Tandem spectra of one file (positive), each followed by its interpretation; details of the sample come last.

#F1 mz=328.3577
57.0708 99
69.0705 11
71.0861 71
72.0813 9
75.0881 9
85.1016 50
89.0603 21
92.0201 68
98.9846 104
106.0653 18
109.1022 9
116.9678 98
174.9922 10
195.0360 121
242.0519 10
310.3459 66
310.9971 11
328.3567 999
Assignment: Tentative composition C21H46NO+. Possibly formed in the source. Retention time: 18.9 min.

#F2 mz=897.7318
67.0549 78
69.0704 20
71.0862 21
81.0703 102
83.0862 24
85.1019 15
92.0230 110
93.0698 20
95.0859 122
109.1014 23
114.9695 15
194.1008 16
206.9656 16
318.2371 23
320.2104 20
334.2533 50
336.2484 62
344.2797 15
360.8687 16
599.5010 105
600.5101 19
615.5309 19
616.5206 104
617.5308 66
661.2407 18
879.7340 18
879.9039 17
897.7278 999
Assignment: Low-mass fragments fit 109.1014 C8H13+, 95.0859 C7H11+, 93.0698 C7H9+, 85.1019 C6H13+, 83.0862 C6H11+, 81.0703 C6H9+, 71.0862 C5H11+, 69.0704 C5H9+, 67.0549 C5H7+. Retention time: 18.9 min.

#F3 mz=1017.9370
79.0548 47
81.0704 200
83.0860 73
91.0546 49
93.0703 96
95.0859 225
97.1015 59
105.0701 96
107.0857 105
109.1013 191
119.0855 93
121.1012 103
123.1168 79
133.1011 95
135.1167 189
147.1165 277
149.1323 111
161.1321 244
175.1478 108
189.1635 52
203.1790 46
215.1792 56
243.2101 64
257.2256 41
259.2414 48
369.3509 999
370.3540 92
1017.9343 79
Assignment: Low-mass fragments fit 135.1167 C10H15+, 133.1011 C10H13+, 123.1168 C9H15+, 121.1012 C9H13+, 119.0855 C9H11+, 109.1013 C8H13+, 107.0857 C8H11+, 105.0701 C8H9+, 97.1015 C7H13+, 95.0859 C7H11+, 93.0703 C7H9+, 83.0860 C6H11+, 81.0704 C6H9+. Retention time: 19.1 min.

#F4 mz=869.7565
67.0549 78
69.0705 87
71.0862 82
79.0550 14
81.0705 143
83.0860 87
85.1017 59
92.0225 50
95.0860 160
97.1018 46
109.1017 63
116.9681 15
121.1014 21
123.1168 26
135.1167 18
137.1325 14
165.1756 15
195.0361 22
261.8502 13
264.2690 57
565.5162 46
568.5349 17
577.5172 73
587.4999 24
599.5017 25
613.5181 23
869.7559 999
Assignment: Likely formula C54H102O6 ([M+Na]+, ion C54H102NaO6+). Retention time: 19.0 min.
Annotated peaks: 67.0549 = C5H7+; 69.0705 = C5H9+; 71.0862 = C5H11+; 79.0550 = C6H7+; 81.0705 = C6H9+; 83.0860 = C6H11+; 85.1017 = C6H13+; 95.0860 = C7H11+; 97.1018 = C7H13+; 109.1017 = C8H13+; 121.1014 = C9H13+; 123.1168 = C9H15+; 135.1167 = C10H15+; 137.1325 = C10H17+; 577.5172 = C35H70NaO4+; 599.5017 = C37H68NaO4+; 613.5181 = C38H70NaO4+; 869.7559 = precursor

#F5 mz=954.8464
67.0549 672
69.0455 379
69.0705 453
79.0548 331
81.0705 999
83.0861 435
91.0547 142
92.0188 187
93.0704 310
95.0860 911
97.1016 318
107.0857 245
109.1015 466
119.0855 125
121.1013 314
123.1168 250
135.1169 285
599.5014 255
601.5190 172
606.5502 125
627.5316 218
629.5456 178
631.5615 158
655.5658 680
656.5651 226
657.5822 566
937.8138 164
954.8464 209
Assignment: Tentative composition C61H112NO6+. Retention time: 18.9 min.
Annotated peaks: 67.0549 = C5H7+; 69.0705 = C5H9+; 79.0548 = C6H7+; 81.0705 = C6H9+; 83.0861 = C6H11+; 91.0547 = C7H7+; 93.0704 = C7H9+; 95.0860 = C7H11+; 97.1016 = C7H13+; 107.0857 = C8H11+; 109.1015 = C8H13+; 119.0855 = C9H11+; 121.1013 = C9H13+; 123.1168 = C9H15+; 135.1169 = C10H15+; 601.5190 = C39H69O4+; 655.5658 = C43H75O4+; 656.5651 = C42H74NO4+; 657.5822 = C43H77O4+; 954.8464 = precursor

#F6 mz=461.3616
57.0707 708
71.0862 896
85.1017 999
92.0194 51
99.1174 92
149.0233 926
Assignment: [M+H]+ of C29H48O4; a weak lead is CC(C)CCCCCCCCOC(=O)c1ccccc1C(=O)OCCCCCCCC(C)C or something close to it. Likely class: Benzene and substituted derivatives. Retention time: 19.0 min.
Annotated peaks: 57.0707 = C4H9+; 71.0862 = C5H11+; 85.1017 = C6H13+; 99.1174 = C7H15+; 149.0233 = C8H5O3+
Possible structures for C29H48O4 [M+H]+ (probability): 16% CC(C)CCCCCCCCOC(=O)c1ccccc1C(=O)OCCCCCCCC(C)C; 8% 1-O-decyl 2-O-undecyl benzene-1,2-dicarboxylate, CCCCCCCCCCCOC(=O)c1ccccc1C(=O)OCCCCCCCCCC; 5% CC(C)CCCCCCCCCCOC(=O)c1ccccc1C(=O)OCCCCCC(C)C; 4% 1-O-decyl 2-O-(9-methyldecyl) benzene-1,2-dicarboxylate, CCCCCCCCCCOC(=O)c1ccccc1C(=O)OCCCCCCCCC(C)C; 3% 2-O-(8-methylnonyl) 1-O-undecyl benzene-1,2-dicarboxylate, CCCCCCCCCCCOC(=O)c1ccccc1C(=O)OCCCCCCCC(C)C; 64% not listed

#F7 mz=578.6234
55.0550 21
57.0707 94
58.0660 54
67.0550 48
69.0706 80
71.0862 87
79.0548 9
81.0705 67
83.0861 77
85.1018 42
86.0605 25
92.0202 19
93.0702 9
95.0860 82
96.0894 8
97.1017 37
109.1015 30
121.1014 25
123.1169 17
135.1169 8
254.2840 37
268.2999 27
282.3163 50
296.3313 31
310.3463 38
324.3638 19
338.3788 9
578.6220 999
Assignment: Tentative composition C39H80NO+. Retention time: 19.0 min.
Annotated peaks: 55.0550 = C4H7+; 57.0707 = C4H9+; 58.0660 = C3H8N+; 67.0550 = C5H7+; 69.0706 = C5H9+; 71.0862 = C5H11+; 79.0548 = C6H7+; 81.0705 = C6H9+; 83.0861 = C6H11+; 85.1018 = C6H13+; 86.0605 = C4H8NO+; 93.0702 = C7H9+; 95.0860 = C7H11+; 97.1017 = C7H13+; 109.1015 = C8H13+; 121.1014 = C9H13+; 123.1169 = C9H15+; 135.1169 = C10H15+; 254.2840 = C17H36N+; 268.2999 = C18H38N+; 282.3163 = C19H40N+; 296.3313 = C20H42N+; 324.3638 = C22H46N+; 338.3788 = C23H48N+; 578.6220 = precursor

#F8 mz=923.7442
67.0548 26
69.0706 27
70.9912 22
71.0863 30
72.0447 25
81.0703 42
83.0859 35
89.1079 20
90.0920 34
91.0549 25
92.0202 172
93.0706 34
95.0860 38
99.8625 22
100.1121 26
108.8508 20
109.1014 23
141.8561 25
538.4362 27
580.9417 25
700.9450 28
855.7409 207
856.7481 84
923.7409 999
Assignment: Low-mass fragments fit 109.1014 C8H13+, 100.1121 C6H14N+, 95.0860 C7H11+, 93.0706 C7H9+, 91.0549 C7H7+, 90.0920 C4H12NO+, 89.1079 C4H13N2+, 83.0859 C6H11+, 81.0703 C6H9+, 72.0447 C3H6NO+, 69.0706 C5H9+, 67.0548 C5H7+. Retention time: 18.9 min.

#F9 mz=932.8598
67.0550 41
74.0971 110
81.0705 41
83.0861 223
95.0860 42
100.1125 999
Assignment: Low-mass fragments fit 100.1125 C6H14N+, 83.0861 C6H11+, 74.0971 C4H12N+. Retention time: 18.9 min.

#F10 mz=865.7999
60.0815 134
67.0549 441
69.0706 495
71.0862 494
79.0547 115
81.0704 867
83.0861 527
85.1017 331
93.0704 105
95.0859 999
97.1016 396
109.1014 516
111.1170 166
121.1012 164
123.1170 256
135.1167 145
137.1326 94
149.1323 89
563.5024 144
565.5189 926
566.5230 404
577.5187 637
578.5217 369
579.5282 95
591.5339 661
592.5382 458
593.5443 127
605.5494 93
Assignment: Tentative composition C53H105N2O6+. This ion alone may not settle the call. Retention time: 18.9 min.
Annotated peaks: 60.0815 = C3H10N+; 67.0549 = C5H7+; 69.0706 = C5H9+; 71.0862 = C5H11+; 79.0547 = C6H7+; 81.0704 = C6H9+; 83.0861 = C6H11+; 85.1017 = C6H13+; 93.0704 = C7H9+; 95.0859 = C7H11+; 97.1016 = C7H13+; 109.1014 = C8H13+; 111.1170 = C8H15+; 121.1012 = C9H13+; 123.1170 = C9H15+; 135.1167 = C10H15+; 137.1326 = C10H17+; 149.1323 = C11H17+; 563.5024 = C31H67N2O6+; 565.5189 = C36H69O4+; 577.5187 = C37H69O4+; 591.5339 = C33H71N2O6+; 605.5494 = C34H73N2O6+

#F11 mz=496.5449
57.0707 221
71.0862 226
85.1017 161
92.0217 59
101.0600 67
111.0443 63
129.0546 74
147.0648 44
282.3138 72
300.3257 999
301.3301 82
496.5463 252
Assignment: Composition C33H70NO+; not identified further. Retention time: 18.9 min.

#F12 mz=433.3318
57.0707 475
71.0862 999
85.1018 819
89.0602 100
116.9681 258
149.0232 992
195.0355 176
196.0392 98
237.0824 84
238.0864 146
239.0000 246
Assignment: Likely formula C27H44O4 ([M+H]+, ion C27H45O4+). Likely class: Benzene and substituted derivatives. Retention time: 19.0 min.
Annotated peaks: 57.0707 = C4H9+; 71.0862 = C5H11+; 85.1018 = C6H13+; 149.0232 = C8H5O3+
Possible structures for C27H44O4 [M+H]+ (probability): 14% CC(C)CCCCCCCOC(=O)c1ccccc1C(=O)OCCCCCCC(C)C; 9% 2-O-decyl 1-O-nonyl benzene-1,2-dicarboxylate, CCCCCCCCCCOC(=O)c1ccccc1C(=O)OCCCCCCCCC; 77% not listed

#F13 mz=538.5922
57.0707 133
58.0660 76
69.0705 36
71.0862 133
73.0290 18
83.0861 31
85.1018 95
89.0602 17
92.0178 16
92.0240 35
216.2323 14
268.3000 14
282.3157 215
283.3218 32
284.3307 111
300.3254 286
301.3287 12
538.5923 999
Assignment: Likely formula C36H76NO ([M]+, ion C36H76NO+). Retention time: 19.0 min.
Annotated peaks: 57.0707 = C4H9+; 58.0660 = C3H8N+; 69.0705 = C5H9+; 71.0862 = C5H11+; 83.0861 = C6H11+; 85.1018 = C6H13+; 216.2323 = C13H30NO+; 268.3000 = C18H38N+; 282.3157 = C19H40N+; 538.5923 = precursor
Possible structures for C36H76NO [M]+ (probability): 13% CCCCCCCCCCCCCCCCC[N+](C)(C)CC(O)CCCCCCCCCCCCCCC (in silico); 87% not listed

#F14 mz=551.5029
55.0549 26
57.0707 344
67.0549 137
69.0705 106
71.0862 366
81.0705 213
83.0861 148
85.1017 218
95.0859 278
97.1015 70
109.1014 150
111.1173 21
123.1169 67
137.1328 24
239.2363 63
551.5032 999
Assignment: Tentative composition C35H67O4+. Retention time: 18.9 min.
Annotated peaks: 55.0549 = C4H7+; 57.0707 = C4H9+; 67.0549 = C5H7+; 69.0705 = C5H9+; 71.0862 = C5H11+; 81.0705 = C6H9+; 83.0861 = C6H11+; 85.1017 = C6H13+; 95.0859 = C7H11+; 97.1015 = C7H13+; 109.1014 = C8H13+; 111.1173 = C8H15+; 123.1169 = C9H15+; 137.1328 = C10H17+; 551.5032 = precursor

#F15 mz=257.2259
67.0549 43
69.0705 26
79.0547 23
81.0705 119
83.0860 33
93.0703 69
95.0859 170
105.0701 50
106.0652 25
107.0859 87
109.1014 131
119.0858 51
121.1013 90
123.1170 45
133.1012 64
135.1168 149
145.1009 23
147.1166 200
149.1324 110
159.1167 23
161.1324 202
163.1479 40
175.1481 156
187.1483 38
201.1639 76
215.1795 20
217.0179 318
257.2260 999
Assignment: Composition C19H29+; not identified further. Retention time: 19.0 min.
Annotated peaks: 67.0549 = C5H7+; 69.0705 = C5H9+; 79.0547 = C6H7+; 81.0705 = C6H9+; 83.0860 = C6H11+; 93.0703 = C7H9+; 95.0859 = C7H11+; 105.0701 = C8H9+; 107.0859 = C8H11+; 109.1014 = C8H13+; 119.0858 = C9H11+; 121.1013 = C9H13+; 123.1170 = C9H15+; 133.1012 = C10H13+; 135.1168 = C10H15+; 145.1009 = C11H13+; 147.1166 = C11H15+; 149.1324 = C11H17+; 159.1167 = C12H15+; 161.1324 = C12H17+; 163.1479 = C12H19+; 175.1481 = C13H19+; 187.1483 = C14H19+; 201.1639 = C15H21+; 215.1795 = C16H23+; 257.2260 = precursor
Possible structures (probability): 17% Androstane-3,17-diol, CC12CCC3C(CCC4CC(O)CCC43C)C1CCC2O as [M+H-2H2O]+; 9% CC12CCCC1C1CC=C3CC(O)CCC3(C)C1CC2 as [M+H-H2O]+; 9% CC12CCCC=C1CCC1C2CCC2(C)C(O)CCC12 as [M+H-H2O]+; 65% not listed

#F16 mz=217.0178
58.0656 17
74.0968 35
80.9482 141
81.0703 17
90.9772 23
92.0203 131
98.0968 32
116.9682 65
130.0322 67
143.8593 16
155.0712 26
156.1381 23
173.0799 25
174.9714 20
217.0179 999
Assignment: Reads as inorganic or metal-containing ion. This scan alone may not settle the call. Retention time: 18.9 min.

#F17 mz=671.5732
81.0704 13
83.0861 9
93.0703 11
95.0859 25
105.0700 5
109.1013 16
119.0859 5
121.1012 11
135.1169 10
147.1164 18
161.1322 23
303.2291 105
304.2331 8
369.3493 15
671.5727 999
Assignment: Composition C45H76NaO2+; not identified further. Likely class: Steroids and steroid derivatives. Retention time: 19.1 min.
Annotated peaks: 81.0704 = C6H9+; 83.0861 = C6H11+; 93.0703 = C7H9+; 95.0859 = C7H11+; 105.0700 = C8H9+; 109.1013 = C8H13+; 119.0859 = C9H11+; 121.1012 = C9H13+; 135.1169 = C10H15+; 147.1164 = C11H15+; 161.1322 = C12H17+; 671.5727 = precursor

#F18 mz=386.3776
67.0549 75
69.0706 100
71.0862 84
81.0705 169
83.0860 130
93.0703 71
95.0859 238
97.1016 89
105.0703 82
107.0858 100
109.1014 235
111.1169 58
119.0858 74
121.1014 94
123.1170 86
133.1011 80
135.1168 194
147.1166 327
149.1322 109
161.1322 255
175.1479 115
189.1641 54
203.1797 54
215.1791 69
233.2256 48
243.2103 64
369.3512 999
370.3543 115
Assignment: Composition C27H48N+; not identified further. Likely class: Steroids and steroid derivatives. Retention time: 19.0 min.
Annotated peaks: 67.0549 = C5H7+; 69.0706 = C5H9+; 71.0862 = C5H11+; 81.0705 = C6H9+; 83.0860 = C6H11+; 93.0703 = C7H9+; 95.0859 = C7H11+; 97.1016 = C7H13+; 105.0703 = C8H9+; 107.0858 = C8H11+; 109.1014 = C8H13+; 111.1169 = C8H15+; 119.0858 = C9H11+; 121.1014 = C9H13+; 123.1170 = C9H15+; 133.1011 = C10H13+; 135.1168 = C10H15+; 147.1166 = C11H15+; 149.1322 = C11H17+; 161.1322 = C12H17+; 175.1479 = C13H19+; 189.1641 = C14H21+; 203.1797 = C15H23+; 215.1791 = C16H23+

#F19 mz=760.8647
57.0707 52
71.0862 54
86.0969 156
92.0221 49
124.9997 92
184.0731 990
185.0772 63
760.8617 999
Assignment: Low-mass fragments fit 86.0969 C5H12N+, 71.0862 C5H11+. Retention time: 19.0 min.

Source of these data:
Sample origin: Homo sapiens
MS platform: Q-Exactive MS
Study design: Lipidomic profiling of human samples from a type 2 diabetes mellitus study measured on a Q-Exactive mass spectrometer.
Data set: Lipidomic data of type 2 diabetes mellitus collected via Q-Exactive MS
Keywords: metabolomics
